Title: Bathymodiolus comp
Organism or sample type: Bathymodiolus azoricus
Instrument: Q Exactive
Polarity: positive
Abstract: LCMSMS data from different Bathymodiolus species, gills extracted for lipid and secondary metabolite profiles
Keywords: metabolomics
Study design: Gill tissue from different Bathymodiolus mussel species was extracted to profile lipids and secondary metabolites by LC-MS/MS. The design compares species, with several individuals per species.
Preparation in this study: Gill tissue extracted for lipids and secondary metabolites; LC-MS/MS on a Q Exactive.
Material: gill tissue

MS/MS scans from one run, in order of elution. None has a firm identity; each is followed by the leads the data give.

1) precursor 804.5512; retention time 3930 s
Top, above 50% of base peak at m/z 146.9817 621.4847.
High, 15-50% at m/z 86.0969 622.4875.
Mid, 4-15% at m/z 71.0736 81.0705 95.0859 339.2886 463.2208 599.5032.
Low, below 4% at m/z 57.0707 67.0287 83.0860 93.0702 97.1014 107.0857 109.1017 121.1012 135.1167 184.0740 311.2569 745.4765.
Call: Tentatively the lipid PC 36:4 (C44H80NO8P, [M+Na]+). Confidence 0.58.
Peak assignments: 339.2886 C19H40NaO3+ | 146.9817 C2H5NaO4P+ | 95.0859 C7H11+ | 86.0969 C5H12N+ | 81.0705 C6H9+

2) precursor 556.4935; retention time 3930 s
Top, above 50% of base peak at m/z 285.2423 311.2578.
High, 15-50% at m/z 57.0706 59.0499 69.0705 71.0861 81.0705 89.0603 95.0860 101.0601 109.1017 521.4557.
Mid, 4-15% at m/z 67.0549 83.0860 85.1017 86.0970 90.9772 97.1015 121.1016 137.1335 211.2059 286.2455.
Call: The ion is C33H66NO5+. Confidence 1.00.
Peak assignments: 285.2423 C17H33O3+ | 211.2059 C14H27O+ | 137.1335 C10H17+ | 121.1016 C9H13+ | 109.1017 C8H13+ | 101.0601 C5H9O2+ | 97.1015 C7H13+ | 95.0860 C7H11+ | 85.1017 C6H13+ | 83.0860 C6H11+ | 81.0705 C6H9+ | 71.0861 C5H11+ | 69.0705 C5H9+ | 67.0549 C5H7+ | 59.0499 C3H7O+ | 57.0706 C4H9+

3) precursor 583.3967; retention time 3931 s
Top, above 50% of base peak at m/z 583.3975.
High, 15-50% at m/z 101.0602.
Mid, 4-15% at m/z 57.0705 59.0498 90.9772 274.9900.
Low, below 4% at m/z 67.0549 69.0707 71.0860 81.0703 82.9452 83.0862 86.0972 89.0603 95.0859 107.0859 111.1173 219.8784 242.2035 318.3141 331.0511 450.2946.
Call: Low-mass fragments fit 111.1173 C8H15+, 107.0859 C8H11+, 101.0602 C5H9O2+, 95.0859 C7H11+, 89.0603 C4H9O2+, 86.0972 C5H12N+, 83.0862 C6H11+, 81.0703 C6H9+, 71.0860 C5H11+, 67.0549 C5H7+, 59.0498 C3H7O+, 57.0705 C4H9+.

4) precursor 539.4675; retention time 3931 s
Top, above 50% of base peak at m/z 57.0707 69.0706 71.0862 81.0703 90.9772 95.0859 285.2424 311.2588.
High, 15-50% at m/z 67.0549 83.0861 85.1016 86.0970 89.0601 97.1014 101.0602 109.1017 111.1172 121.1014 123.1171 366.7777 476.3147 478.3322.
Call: Low-mass fragments fit 123.1171 C9H15+, 121.1014 C9H13+, 111.1172 C8H15+, 109.1017 C8H13+, 101.0602 C5H9O2+, 97.1014 C7H13+, 95.0859 C7H11+, 89.0601 C4H9O2+, 86.0970 C5H12N+, 85.1016 C6H13+, 83.0861 C6H11+, 81.0703 C6H9+, 71.0862 C5H11+, 69.0706 C5H9+, 67.0549 C5H7+.

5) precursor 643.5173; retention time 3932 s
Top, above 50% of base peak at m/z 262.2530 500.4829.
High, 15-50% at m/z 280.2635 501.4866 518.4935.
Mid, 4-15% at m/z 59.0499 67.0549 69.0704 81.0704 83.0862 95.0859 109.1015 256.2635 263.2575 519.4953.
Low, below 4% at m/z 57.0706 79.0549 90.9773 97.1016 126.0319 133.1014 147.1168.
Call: [M+H]+ of C36H71N2O5P; a weak lead is CCCCCCCCCC=CCCC=CC(O)C(COP(=O)(O)CCN)NC(=O)CCCCCCCCCCCCCCC or something close to it. Confidence 0.52.
Peak assignments: 518.4935 C34H64NO2+ | 500.4829 C34H62NO+ | 280.2635 C18H34NO+ | 262.2530 C18H32N+ | 256.2635 C16H34NO+ | 109.1015 C8H13+ | 95.0859 C7H11+ | 83.0862 C6H11+ | 81.0704 C6H9+ | 69.0704 C5H9+ | 67.0549 C5H7+ | 59.0499 C3H7O+
Structure candidates for C36H71N2O5P [M+H]+, most likely first: CCCCCCCCCC=CCCC=CC(O)C(COP(=O)(O)CCN)NC(=O)CCCCCCCCCCCCCCC (0.28) | none of these (0.72)

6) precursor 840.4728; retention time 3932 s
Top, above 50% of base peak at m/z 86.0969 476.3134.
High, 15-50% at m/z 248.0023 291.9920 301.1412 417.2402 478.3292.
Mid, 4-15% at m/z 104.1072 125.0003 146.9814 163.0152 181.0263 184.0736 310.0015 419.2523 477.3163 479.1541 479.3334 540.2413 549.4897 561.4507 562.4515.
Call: Low-mass fragments fit 104.1072 C5H14NO+, 86.0969 C5H12N+.

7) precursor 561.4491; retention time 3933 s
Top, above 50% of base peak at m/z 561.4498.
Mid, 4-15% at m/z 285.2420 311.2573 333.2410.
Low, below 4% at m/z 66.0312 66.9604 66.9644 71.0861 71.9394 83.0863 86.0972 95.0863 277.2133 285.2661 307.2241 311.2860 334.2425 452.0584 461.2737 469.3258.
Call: The ion is C33H62NaO5+.

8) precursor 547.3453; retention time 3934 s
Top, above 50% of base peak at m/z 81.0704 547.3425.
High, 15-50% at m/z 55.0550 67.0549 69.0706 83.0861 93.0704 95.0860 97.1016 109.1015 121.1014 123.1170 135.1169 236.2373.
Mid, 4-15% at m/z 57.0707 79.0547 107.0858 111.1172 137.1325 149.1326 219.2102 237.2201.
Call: Low-mass fragments fit 149.1326 C11H17+, 137.1325 C10H17+, 135.1169 C10H15+, 123.1170 C9H15+, 121.1014 C9H13+, 111.1172 C8H15+, 109.1015 C8H13+, 107.0858 C8H11+, 97.1016 C7H13+, 95.0860 C7H11+, 93.0704 C7H9+, 83.0861 C6H11+, 81.0704 C6H9+, 79.0547 C6H7+, 69.0706 C5H9+, 67.0549 C5H7+.
